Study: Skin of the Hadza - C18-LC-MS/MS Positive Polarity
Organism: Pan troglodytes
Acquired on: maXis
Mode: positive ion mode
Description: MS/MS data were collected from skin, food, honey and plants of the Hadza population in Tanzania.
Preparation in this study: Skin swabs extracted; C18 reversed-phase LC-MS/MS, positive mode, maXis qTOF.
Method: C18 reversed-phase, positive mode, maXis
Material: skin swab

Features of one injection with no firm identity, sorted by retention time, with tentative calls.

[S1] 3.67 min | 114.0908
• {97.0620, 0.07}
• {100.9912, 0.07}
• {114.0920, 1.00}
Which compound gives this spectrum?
Composition C6H12NO+; not identified further. A better scan would help confirm this.

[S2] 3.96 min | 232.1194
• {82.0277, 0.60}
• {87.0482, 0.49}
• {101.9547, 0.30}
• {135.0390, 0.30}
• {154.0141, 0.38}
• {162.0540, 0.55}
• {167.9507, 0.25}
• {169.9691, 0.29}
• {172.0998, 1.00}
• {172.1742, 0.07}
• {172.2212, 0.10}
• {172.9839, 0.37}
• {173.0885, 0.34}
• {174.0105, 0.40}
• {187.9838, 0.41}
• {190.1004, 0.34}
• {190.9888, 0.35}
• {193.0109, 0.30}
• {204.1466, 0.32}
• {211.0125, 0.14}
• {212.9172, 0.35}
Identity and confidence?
Best ion formula, uncertain: C10H18NO5+. A better scan would help confirm this. Much of the strong signal is not assigned to this ion.

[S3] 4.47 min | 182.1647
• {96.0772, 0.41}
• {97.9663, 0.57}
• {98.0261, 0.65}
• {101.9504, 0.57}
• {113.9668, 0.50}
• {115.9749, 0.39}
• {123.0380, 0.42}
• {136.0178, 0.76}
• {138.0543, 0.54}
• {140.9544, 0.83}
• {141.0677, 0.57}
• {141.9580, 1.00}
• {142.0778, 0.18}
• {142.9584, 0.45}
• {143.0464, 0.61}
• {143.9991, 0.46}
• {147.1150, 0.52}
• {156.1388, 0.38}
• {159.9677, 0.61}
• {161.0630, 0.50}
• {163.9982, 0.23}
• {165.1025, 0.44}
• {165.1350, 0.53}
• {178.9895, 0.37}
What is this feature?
Best ion formula, uncertain: C10H20N3+. A better scan would help confirm this. Much of the strong signal is not assigned to this ion.
